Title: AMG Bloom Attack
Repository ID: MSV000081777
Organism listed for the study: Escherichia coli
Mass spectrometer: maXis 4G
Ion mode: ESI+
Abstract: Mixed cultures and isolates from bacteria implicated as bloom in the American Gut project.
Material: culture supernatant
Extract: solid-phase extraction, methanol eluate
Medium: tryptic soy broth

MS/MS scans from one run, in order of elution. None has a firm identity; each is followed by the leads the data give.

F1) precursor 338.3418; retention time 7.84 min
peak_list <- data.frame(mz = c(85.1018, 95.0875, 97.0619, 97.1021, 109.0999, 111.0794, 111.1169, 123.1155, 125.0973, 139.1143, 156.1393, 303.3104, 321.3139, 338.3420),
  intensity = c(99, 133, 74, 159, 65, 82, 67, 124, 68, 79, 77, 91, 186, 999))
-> Probably FA 22:1 amide, C22H43NO, as [M+H]+.

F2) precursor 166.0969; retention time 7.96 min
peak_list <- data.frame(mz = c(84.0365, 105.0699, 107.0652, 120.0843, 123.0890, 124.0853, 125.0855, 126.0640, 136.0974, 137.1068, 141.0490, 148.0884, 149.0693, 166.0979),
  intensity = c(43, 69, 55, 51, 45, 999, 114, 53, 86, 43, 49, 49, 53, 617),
  ion = c(NA, NA, NA, NA, NA, "C6H10N3+ (C2H2O lost)", NA, NA, NA, NA, NA, NA, "C8H9N2O+ (NH3 lost)", "C8H12N3O+ precursor"))
-> Likely formula C8H11N3O ([M+H]+, ion C8H12N3O+). Likely class: Organonitrogen compounds. This scan alone may not settle the call. Confidence 0.91.
Chance of each structure for C8H11N3O [M+H]+: N-(2,5-dimethylpyrimidin-4-yl)acetamide, CC(=O)Nc1nc(C)ncc1C (in silico): 7%; N-(2,6-dimethylpyrimidin-4-yl)acetamide, CC(=O)Nc1cc(C)nc(C)n1 (in silico): 6%; N-(4,6-dimethylpyrimidin-2-yl)acetamide, CC(=O)Nc1nc(C)cc(C)n1: 5%; other: 82%

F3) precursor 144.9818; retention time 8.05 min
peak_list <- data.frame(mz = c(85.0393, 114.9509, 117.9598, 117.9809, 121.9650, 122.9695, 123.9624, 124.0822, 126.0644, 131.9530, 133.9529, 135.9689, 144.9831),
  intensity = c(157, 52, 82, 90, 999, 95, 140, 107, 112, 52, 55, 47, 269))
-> Reads as inorganic or metal-containing ion. Confidence 0.80.

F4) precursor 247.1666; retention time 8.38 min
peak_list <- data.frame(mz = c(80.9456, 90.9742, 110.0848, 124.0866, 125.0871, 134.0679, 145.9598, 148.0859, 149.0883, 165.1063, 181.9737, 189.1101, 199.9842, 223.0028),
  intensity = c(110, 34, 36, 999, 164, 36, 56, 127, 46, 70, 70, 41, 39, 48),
  ion = c(NA, NA, NA, "C6H10N3+", NA, NA, NA, "C8H10N3+ (C4H9N3 lost)", NA, NA, NA, NA, NA, NA))
-> Composition C12H19N6+; not identified further. This scan alone may not settle the call. Confidence 0.93.

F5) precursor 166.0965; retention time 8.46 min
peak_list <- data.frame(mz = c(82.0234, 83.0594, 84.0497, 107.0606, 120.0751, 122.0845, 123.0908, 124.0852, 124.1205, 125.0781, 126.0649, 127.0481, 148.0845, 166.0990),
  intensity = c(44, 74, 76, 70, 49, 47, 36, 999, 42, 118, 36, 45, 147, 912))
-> Candidate ion formulas, none certain: C8H12N3O+ (47% of fragment height). Top candidate: [M+H]+ of C8H11N3O. Under C8H12N3O+: fragments: 124.0852 C6H10N3+, 107.0606 C6H7N2+, 83.0594 C4H7N2+. Precursor loses H2O to 148.0845, C2H2O to 124.0852.

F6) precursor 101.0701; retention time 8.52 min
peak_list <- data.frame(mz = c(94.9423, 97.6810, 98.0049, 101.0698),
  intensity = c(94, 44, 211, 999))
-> Tentative composition C4H9N2O+. This scan alone may not settle the call.

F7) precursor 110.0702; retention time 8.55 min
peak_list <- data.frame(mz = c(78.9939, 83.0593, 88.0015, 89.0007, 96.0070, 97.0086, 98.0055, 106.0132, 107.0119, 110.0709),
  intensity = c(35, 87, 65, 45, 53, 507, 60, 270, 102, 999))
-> Composition C5H8N3+; not identified further. This scan alone may not settle the call.

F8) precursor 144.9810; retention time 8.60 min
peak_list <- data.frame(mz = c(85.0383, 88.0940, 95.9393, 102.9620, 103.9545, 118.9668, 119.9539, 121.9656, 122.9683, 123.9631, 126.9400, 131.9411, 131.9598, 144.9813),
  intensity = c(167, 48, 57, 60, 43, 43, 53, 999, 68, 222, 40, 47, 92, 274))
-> Reads as inorganic or metal-containing ion. Confidence 0.80.

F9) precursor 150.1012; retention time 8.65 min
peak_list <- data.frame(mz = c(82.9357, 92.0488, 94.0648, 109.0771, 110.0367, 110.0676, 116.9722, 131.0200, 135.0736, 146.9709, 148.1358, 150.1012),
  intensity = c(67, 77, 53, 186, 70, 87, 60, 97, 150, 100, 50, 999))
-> Tentative composition C8H12N3+. This scan alone may not settle the call.

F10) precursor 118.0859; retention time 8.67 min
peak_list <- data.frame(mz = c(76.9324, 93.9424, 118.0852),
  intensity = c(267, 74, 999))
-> Tentative composition C5H12NO2+.

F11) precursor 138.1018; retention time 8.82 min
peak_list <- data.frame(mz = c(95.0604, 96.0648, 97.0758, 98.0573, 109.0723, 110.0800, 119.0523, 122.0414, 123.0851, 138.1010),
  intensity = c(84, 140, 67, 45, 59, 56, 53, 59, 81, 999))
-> Tentative composition C7H12N3+.

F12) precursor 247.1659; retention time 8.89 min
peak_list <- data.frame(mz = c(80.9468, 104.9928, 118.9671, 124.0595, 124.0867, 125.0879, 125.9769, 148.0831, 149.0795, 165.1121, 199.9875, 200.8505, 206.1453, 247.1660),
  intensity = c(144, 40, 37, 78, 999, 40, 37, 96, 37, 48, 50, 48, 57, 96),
  ion = c(NA, NA, NA, NA, "C6H10N3+", NA, NA, NA, NA, "C8H13N4+ (C4H6N2 lost)", NA, NA, NA, "C12H19N6+ precursor"))
-> Tentative composition C12H19N6+. This scan alone may not settle the call. Confidence 0.90.

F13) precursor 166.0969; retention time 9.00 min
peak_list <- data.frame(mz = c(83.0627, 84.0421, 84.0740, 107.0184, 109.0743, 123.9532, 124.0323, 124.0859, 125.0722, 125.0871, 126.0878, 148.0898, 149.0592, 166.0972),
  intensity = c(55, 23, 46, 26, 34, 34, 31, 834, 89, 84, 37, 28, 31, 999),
  ion = c(NA, NA, NA, NA, "C6H9N2+ (C2H3NO lost)", NA, NA, "C6H10N3+ (C2H2O lost)", "C6H9N2O+ (C2H3N lost)", NA, NA, NA, NA, "C8H12N3O+ precursor"))
-> Likely formula C8H11N3O ([M+H]+, ion C8H12N3O+). Likely class: Organonitrogen compounds. This scan alone may not settle the call. Confidence 0.91.

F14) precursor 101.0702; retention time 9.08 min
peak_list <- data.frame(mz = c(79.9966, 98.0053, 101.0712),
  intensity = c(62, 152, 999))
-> Tentative composition C4H9N2O+. This scan alone may not settle the call.

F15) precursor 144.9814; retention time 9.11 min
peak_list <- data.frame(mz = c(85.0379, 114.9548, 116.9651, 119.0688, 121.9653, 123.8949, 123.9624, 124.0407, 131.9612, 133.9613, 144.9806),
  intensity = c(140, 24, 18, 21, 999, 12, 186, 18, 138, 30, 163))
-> Reads as inorganic or metal-containing ion. This scan alone may not settle the call. Confidence 0.78.

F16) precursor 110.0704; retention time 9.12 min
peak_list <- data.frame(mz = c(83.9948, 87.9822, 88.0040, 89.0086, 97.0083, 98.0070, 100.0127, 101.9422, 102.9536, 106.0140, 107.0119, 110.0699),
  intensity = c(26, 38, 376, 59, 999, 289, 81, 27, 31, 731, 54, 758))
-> Composition C5H8N3+; not identified further. This scan alone may not settle the call. Some main peaks are unassigned, so the spectrum may be mixed.

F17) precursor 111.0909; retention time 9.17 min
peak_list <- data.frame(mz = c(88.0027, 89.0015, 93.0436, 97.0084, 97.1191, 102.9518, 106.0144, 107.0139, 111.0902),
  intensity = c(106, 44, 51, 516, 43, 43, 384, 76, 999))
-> Tentative composition C6H11N2+.

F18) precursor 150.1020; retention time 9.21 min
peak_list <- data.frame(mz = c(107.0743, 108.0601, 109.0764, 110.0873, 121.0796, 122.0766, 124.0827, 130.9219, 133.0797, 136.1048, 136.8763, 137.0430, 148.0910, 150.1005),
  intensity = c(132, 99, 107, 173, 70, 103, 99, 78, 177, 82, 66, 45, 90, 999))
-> Tentative composition C8H12N3+. This scan alone may not settle the call.

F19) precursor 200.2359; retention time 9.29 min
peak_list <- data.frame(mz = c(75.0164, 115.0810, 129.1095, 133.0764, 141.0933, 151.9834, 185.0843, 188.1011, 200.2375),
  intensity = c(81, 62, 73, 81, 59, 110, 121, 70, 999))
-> Tentative composition C13H30N+. This scan alone may not settle the call.

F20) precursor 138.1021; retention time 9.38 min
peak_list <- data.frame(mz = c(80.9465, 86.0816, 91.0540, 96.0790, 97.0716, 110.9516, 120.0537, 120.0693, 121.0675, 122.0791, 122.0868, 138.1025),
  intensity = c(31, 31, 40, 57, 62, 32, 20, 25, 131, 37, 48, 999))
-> Composition C7H12N3+; not identified further. This scan alone may not settle the call.

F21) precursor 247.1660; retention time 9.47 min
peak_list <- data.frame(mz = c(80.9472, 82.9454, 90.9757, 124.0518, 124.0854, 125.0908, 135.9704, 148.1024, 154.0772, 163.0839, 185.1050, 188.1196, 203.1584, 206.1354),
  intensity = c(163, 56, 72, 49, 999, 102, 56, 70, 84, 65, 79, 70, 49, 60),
  ion = c(NA, NA, NA, NA, "C6H10N3+", NA, NA, NA, NA, NA, NA, "C11H14N3+ (CH5N3 lost)", NA, NA))
-> Composition C12H19N6+; not identified further. This scan alone may not settle the call. Confidence 0.97.

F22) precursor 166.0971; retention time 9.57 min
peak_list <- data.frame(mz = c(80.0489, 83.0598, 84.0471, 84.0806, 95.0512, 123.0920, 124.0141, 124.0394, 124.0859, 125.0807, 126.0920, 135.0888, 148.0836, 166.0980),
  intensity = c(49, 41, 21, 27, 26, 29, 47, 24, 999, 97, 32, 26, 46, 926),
  ion = c("C5H6N+ (C3H6N2O lost)", "C4H7N2+ (C4H5NO lost)", NA, NA, NA, NA, NA, NA, "C6H10N3+ (C2H2O lost)", NA, NA, NA, NA, "C8H12N3O+ precursor"))
-> Likely formula C8H11N3O ([M+H]+, ion C8H12N3O+). Confidence 0.85.
Chance of each structure for C8H11N3O [M+H]+: N-(2,5-dimethylpyrimidin-4-yl)acetamide, CC(=O)Nc1nc(C)ncc1C (in silico): 9%; CC(=O)Nc1cnc(C)nc1C (in silico): 4%; CC(=O)Nc1nc(C)cnc1C (in silico): 4%; other: 83%

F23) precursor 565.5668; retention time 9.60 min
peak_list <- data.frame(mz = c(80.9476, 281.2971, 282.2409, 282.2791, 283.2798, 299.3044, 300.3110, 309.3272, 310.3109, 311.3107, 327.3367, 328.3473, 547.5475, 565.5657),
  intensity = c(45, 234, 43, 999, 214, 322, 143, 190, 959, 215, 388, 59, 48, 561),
  ion = c(NA, "C18H37N2+", "C17H32NO2+", "C18H36NO+", NA, "C18H39N2O+", NA, "C20H41N2+", "C20H40NO+", NA, "C20H43N2O+", NA, NA, "C36H73N2O2+ precursor"))
-> [M+H]+ of C36H72N2O2; probably N-[2-(hexadecanoylamino)ethyl]octadecanamide, CCCCCCCCCCCCCCCCCC(=O)NCCNC(=O)CCCCCCCCCCCCCCC or a near isomer. Confidence 0.71.
Chance of each structure for C36H72N2O2 [M+H]+: N-[2-(hexadecanoylamino)ethyl]octadecanamide, CCCCCCCCCCCCCCCCCC(=O)NCCNC(=O)CCCCCCCCCCCCCCC: 71%; other: 29%

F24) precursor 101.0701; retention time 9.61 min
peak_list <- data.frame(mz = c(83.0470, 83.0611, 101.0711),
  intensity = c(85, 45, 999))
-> Composition C4H9N2O+; not identified further.

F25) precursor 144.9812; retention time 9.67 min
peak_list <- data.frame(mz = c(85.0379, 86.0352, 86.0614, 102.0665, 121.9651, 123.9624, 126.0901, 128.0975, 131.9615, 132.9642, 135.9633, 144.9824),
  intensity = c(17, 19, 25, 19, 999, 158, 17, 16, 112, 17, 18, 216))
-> Reads as inorganic or metal-containing ion. Confidence 0.80.

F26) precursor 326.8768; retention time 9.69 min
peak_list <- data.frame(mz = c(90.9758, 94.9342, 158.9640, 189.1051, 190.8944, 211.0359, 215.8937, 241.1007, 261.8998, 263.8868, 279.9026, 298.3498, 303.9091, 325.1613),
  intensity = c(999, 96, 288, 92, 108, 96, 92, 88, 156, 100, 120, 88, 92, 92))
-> Reads as inorganic or metal-containing ion. This scan alone may not settle the call. Confidence 0.72.

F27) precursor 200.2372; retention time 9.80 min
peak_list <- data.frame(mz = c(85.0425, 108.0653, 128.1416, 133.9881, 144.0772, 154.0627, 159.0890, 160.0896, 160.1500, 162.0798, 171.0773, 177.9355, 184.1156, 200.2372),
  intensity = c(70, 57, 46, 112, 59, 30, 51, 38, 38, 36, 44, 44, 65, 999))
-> Tentative composition C13H30N+. This scan alone may not settle the call.

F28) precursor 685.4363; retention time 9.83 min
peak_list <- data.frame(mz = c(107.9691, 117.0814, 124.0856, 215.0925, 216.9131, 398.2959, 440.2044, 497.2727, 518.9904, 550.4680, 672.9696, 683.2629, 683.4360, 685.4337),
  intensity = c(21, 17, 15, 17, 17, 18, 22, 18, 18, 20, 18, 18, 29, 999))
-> Tentative composition C42H63NaO4P+. This ion alone may not settle the call.

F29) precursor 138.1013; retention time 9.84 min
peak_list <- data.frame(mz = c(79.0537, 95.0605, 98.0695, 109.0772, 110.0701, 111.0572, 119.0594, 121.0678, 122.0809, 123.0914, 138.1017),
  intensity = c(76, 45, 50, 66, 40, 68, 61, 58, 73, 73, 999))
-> Tentative composition C7H12N3+. This scan alone may not settle the call.
